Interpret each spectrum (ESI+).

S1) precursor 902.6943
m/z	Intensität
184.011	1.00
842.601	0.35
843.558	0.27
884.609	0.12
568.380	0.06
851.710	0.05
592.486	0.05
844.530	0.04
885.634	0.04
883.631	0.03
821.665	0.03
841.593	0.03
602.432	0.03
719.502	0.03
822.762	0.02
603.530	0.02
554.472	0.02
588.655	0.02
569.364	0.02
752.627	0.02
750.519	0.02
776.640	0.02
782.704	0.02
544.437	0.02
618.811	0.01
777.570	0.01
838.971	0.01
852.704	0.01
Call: Ion formula probably C54H97NO7P+. This scan alone may not settle the call. Much of the strong signal is not assigned to this ion. RT 23.5 min.

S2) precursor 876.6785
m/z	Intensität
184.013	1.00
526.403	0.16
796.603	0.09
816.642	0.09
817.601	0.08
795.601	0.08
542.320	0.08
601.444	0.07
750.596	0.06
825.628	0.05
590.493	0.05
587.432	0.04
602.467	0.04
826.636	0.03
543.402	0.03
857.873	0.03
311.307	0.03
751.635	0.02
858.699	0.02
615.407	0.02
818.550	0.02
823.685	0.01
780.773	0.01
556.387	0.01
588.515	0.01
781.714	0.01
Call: Ion formula probably C52H95NO7P+. This scan alone may not settle the call. RT 23.6 min.
Peak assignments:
- 542.320 C28H49NO7P+
- 795.601 C50H84O5P+ (C2H11NO2 lost)

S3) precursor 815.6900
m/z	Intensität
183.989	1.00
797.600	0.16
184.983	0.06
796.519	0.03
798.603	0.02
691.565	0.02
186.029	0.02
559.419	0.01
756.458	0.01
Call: Ion formula probably C47H94N2O6P+. What was isolated is the M+2 isotope of that ion. RT 23.6 min.

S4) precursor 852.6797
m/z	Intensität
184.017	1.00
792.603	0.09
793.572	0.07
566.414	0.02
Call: Ion formula probably C50H95NO7P+. This scan alone may not settle the call. RT 23.7 min.

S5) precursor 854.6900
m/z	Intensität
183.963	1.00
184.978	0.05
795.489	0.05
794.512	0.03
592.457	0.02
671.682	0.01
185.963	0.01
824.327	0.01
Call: Ion formula probably C50H97NO7P+. This scan alone may not settle the call. RT 23.8 min.
Peak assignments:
- 183.963 C2H3NO7P+

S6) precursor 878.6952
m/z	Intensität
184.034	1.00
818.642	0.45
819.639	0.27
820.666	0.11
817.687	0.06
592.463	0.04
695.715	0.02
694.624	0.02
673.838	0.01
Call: Ion formula probably C52H97NO7P+. This scan alone may not settle the call. Much of the strong signal is not assigned to this ion. RT 23.8 min.

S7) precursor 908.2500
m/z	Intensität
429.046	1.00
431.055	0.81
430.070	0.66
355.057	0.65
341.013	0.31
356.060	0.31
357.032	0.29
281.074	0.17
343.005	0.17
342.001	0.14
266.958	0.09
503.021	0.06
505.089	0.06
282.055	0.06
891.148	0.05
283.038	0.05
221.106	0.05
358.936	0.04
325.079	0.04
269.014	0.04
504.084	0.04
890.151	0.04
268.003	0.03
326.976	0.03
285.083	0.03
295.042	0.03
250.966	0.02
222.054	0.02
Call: Likely siloxane background ion. This scan alone may not settle the call. RT 23.9 min.

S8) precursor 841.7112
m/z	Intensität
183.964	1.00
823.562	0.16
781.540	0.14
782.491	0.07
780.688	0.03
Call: Composition C49H98N2O6P+; not identified further. This scan alone may not settle the call. Much of the strong signal is not assigned to this ion. RT 23.9 min.

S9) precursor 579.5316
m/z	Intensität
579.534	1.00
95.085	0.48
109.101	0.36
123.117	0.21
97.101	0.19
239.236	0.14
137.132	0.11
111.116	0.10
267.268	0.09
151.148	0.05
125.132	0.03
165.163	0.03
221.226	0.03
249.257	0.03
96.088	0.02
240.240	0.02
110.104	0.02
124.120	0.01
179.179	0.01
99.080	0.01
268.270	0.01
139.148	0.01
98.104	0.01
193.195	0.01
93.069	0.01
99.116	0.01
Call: Ion formula probably C37H71O4+. RT 24.0 min.
Peak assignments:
- 95.085 C7H11+
- 97.101 C7H13+
- 109.101 C8H13+
- 111.116 C8H15+
- 123.117 C9H15+
- 125.132 C9H17+
- 137.132 C10H17+
- 151.148 C11H19+
- 165.163 C12H21+
- 221.226 C16H29+
- 239.236 C16H31O+
- 249.257 C18H33+
- 267.268 C18H35O+
- 579.534 precursor

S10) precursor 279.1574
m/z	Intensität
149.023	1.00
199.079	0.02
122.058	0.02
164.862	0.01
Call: Ion C16H23O4+, likely [M+H]+ of C16H22O4; structure open. Likely class: Benzene and substituted derivatives. RT 24.0 min.
Ranked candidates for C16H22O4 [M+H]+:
- Dibutyl phthalate, CCCCOC(=O)c1ccccc1C(=O)OCCCC 0.27
- Diisobutyl phthalate, CC(C)COC(=O)c1ccccc1C(=O)OCC(C)C 0.08
- Octyl hydrogen phthalate, CCCCCCCCOC(=O)c1ccccc1C(=O)O 0.07
- other 0.58
Peak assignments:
- 149.023 C8H5O3+

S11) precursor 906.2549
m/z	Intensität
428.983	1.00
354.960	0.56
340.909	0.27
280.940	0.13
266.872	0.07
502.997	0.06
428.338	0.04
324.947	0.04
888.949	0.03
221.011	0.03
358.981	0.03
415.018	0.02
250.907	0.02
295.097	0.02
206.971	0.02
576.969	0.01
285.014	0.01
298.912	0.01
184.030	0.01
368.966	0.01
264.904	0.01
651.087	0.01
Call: Likely siloxane background ion. This scan alone may not settle the call. RT 24.0 min.

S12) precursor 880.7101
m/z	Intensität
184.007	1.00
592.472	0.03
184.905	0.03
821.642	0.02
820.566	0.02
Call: Probably PC 44:2, C52H100NO8P, as [M+H-H2O]+. RT 24.1 min.

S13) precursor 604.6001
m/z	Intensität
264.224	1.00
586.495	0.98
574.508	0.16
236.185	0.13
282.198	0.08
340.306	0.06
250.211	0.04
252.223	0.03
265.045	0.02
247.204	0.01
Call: Composition C40H78NO2+; not identified further. This scan alone may not settle the call. Much of the strong signal is not assigned to this ion. RT 24.3 min.

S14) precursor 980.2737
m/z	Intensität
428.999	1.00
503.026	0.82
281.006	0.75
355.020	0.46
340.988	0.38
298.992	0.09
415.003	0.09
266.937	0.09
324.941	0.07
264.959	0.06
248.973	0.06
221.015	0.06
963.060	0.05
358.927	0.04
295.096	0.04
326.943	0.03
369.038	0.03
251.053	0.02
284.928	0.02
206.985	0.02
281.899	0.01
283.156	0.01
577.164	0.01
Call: Likely siloxane background ion. This scan alone may not settle the call. RT 24.4 min.

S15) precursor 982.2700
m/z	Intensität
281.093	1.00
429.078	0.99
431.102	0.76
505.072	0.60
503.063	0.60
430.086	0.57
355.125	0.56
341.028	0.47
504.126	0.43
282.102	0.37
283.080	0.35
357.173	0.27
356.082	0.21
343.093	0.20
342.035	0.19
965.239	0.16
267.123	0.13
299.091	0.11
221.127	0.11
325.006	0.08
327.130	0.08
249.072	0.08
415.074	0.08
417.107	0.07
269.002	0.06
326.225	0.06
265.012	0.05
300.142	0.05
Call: Likely siloxane background ion. This scan alone may not settle the call. RT 24.4 min.

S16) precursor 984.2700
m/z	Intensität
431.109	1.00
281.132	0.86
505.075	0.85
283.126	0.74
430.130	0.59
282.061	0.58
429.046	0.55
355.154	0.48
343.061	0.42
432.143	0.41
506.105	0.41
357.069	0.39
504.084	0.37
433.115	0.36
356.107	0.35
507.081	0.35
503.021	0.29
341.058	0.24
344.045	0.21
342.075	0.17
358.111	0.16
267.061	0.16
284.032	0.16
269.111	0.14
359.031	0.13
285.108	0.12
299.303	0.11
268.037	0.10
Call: Likely siloxane background ion. This scan alone may not settle the call. RT 24.4 min.

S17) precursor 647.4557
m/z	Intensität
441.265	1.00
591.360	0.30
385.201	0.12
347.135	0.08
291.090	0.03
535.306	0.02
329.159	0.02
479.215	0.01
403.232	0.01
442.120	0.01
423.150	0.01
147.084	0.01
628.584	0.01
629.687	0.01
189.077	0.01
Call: Composition C42H64O3P+; not identified further. This scan alone may not settle the call. RT 24.4 min.

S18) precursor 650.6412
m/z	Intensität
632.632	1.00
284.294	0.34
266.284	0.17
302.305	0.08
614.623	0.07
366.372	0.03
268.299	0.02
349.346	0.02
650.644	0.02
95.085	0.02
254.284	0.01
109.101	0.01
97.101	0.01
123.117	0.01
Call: Tentatively the lipid Cer 42:1;O2 (C42H83NO3, [M+H]+). RT 24.5 min.
Peak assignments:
- 266.284 C18H36N+
- 284.294 C18H38NO+
- 302.305 C18H40NO2+
- 614.623 C42H80NO+ (2 H2O lost)
- 632.632 C42H82NO2+ (H2O lost)
- 650.644 precursor

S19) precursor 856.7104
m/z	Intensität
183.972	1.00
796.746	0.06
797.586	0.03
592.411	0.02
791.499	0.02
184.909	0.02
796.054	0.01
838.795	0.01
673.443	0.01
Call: Ion formula probably C50H99NO7P+. This scan alone may not settle the call. Much of the strong signal is not assigned to this ion. RT 24.5 min.

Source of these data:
Source: Homo sapiens
Acquired on: LTQ Velos ETD
Sample: material: blood plasma; method: LC-MS/MS lipidomics, positive mode; clinical group: undiagnosed disease network participant (proband or relative)
Study: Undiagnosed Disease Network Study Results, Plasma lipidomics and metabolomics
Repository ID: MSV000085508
